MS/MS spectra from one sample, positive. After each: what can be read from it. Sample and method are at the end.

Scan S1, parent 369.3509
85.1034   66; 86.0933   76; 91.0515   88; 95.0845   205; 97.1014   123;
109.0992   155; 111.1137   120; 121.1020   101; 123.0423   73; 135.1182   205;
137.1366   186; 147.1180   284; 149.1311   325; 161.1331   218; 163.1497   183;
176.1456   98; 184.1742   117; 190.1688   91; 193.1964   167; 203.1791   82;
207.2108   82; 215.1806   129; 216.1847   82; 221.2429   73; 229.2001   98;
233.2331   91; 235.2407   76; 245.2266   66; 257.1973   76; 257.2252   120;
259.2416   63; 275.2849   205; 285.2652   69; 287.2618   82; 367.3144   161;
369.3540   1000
Unassigned. Eluted at 9.6 min.

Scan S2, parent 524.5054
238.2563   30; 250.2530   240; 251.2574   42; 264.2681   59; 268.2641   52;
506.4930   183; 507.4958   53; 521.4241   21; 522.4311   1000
The ion is C33H66NO3+. Some main peaks are unassigned, so the spectrum may be mixed. Eluted at 9.7 min.

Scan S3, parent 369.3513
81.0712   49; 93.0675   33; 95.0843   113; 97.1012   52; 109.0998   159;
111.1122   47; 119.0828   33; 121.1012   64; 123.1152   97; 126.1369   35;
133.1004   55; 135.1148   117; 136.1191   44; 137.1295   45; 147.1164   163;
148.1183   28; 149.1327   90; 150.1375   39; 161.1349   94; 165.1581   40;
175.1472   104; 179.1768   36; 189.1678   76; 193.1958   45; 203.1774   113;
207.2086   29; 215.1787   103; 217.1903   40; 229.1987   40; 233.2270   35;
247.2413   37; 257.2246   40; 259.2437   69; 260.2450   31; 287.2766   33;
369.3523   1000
The ion is C27H45+. Eluted at 9.7 min.

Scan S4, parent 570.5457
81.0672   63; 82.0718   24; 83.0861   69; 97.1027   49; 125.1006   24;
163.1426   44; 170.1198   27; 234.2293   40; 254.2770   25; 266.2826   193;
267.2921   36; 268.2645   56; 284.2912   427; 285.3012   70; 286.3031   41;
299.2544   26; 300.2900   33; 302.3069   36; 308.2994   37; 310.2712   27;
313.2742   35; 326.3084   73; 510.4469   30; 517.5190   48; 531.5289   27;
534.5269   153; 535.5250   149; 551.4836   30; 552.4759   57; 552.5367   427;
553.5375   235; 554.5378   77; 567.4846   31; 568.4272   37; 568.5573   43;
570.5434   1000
The ion is C35H72NO4+. This scan alone may not settle the call. Eluted at 9.7 min.

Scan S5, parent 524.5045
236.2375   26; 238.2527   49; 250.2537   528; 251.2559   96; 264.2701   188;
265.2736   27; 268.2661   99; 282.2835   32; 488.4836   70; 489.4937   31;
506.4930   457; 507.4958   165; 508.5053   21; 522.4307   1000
The ion is C33H66NO3+. This scan alone may not settle the call. Eluted at 9.7 min.

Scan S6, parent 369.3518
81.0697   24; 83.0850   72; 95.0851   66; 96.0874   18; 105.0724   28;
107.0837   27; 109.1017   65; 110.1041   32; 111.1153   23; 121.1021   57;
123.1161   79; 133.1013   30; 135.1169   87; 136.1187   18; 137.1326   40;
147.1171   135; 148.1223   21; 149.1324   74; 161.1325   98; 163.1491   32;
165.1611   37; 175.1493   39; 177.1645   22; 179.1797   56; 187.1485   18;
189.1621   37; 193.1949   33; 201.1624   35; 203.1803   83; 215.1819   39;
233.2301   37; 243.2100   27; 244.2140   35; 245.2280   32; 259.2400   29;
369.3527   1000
Tentatively Cholesterol, CC(C)CCCC(C)C1CCC2C3CC=C4CC(O)CCC4(C)C3CCC12C (C27H46O, [M+H-H2O]+). Class: Steroids and steroid derivatives. Confidence 0.59. Eluted at 9.7 min.
Peak assignments: 369.3527 = C27H45+ precursor | 243.2100 = C18H27+ | 201.1624 = C15H21+ | 193.1949 = C14H25+ | 187.1485 = C14H19+ | 179.1797 = C13H23+ | 161.1325 = C12H17+ | 149.1324 = C11H17+ | 147.1171 = C11H15+ | 137.1326 = C10H17+ | 135.1169 = C10H15+ | 133.1013 = C10H13+ | 123.1161 = C9H15+ | 109.1017 = C8H13+ | 95.0851 = C7H11+ | 83.0850 = C6H11+ | 81.0697 = C6H9+
Chance of each structure for C27H46O [M+H-H2O]+: Cholesterol, CC(C)CCCC(C)C1CCC2C3CC=C4CC(O)CCC4(C)C3CCC12C: 59% | something else: 41%

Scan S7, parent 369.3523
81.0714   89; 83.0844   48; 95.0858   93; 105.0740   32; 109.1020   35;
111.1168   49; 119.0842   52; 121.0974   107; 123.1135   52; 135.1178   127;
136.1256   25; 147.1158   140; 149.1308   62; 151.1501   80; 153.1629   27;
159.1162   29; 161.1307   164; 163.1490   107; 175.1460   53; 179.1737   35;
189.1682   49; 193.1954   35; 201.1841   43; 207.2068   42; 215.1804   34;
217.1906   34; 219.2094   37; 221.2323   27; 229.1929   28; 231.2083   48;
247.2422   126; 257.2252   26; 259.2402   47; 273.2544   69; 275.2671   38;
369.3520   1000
Tentative composition C27H45+. Eluted at 9.7 min.

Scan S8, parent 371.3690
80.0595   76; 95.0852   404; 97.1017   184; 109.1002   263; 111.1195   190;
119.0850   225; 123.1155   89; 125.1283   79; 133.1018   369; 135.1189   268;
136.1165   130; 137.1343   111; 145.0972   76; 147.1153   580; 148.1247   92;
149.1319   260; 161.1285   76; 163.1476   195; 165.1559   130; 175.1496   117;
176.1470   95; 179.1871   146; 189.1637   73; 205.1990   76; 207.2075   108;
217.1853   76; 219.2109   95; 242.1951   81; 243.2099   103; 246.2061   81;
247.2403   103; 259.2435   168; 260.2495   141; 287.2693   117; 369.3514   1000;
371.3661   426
Low-mass fragments fit 163.1476 C12H19+, 161.1285 C7H17N2O2+, 149.1319 C11H17+, 145.0972 C6H13N2O2+, 119.0850 C9H11+, 95.0852 C7H11+. Eluted at 9.7 min.

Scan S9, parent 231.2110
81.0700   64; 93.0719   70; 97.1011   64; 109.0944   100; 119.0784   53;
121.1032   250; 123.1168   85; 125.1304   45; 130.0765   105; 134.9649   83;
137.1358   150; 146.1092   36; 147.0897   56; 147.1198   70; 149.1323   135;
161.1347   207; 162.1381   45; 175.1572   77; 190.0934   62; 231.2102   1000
The ion is C17H27+. This scan alone may not settle the call. Eluted at 9.8 min.

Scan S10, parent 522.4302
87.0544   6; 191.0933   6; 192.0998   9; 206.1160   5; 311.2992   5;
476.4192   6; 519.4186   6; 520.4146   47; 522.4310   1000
Tentative formulas, best first: C35H56NO2+ 0.43. Eluted at 9.8 min.

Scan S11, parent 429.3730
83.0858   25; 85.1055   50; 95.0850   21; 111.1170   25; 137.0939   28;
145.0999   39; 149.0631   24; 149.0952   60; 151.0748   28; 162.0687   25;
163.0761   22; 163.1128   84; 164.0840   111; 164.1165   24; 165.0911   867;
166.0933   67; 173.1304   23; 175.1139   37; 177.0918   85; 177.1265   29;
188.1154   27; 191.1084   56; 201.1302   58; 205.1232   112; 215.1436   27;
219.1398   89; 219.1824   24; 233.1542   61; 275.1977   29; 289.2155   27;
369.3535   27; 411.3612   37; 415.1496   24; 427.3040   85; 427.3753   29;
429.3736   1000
The ion is C29H49O2+. This scan alone may not settle the call. Confidence 0.97. Eluted at 9.8 min.
Peak assignments: 429.3736 = C29H49O2+ precursor | 411.3612 = C29H47O+ (loss of H2O) | 165.0911 = C10H13O2+ | 149.0952 = C10H13O+ | 145.0999 = C11H13+

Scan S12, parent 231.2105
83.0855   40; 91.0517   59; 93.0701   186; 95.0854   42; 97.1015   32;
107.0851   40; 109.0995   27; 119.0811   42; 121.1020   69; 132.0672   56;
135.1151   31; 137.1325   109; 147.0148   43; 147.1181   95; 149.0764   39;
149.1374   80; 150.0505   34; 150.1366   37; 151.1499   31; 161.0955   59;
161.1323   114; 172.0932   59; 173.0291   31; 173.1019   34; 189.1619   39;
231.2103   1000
Tentative composition C17H27+. Eluted at 9.8 min.

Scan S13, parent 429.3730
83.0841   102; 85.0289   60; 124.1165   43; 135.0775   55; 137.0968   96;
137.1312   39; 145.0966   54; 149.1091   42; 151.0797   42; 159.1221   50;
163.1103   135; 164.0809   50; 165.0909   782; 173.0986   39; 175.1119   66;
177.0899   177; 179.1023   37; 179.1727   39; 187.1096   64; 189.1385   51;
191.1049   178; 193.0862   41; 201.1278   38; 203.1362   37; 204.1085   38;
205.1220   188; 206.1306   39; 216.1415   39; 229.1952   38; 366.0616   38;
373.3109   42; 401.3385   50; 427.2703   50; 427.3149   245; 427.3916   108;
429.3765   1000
Low-mass fragments fit 165.0909 C10H13O2+, 145.0966 C6H13N2O2+. Eluted at 9.8 min.

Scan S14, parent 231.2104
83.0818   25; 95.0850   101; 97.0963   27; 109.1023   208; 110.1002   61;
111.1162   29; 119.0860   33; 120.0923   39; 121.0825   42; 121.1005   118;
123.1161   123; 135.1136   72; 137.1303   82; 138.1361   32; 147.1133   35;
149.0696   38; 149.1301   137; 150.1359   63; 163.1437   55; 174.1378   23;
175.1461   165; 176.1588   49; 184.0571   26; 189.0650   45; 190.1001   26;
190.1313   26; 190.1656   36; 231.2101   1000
Tentative composition C17H27+. Eluted at 9.8 min.

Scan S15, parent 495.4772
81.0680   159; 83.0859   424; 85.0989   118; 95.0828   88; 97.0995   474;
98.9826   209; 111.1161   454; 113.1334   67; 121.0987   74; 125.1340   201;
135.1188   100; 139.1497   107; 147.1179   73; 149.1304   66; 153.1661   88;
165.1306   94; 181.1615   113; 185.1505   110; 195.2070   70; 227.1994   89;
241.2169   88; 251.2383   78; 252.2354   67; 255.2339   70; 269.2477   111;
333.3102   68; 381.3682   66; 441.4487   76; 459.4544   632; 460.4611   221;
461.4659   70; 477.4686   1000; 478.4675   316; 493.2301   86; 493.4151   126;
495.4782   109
Tentative composition C32H63O3+. This scan alone may not settle the call. Eluted at 9.8 min.

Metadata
Source: Homo sapiens
Instrument: maXis
Study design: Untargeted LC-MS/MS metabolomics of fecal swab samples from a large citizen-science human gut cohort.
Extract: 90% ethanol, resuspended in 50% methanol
Material: feces
Study: AmericanGut3K dataset
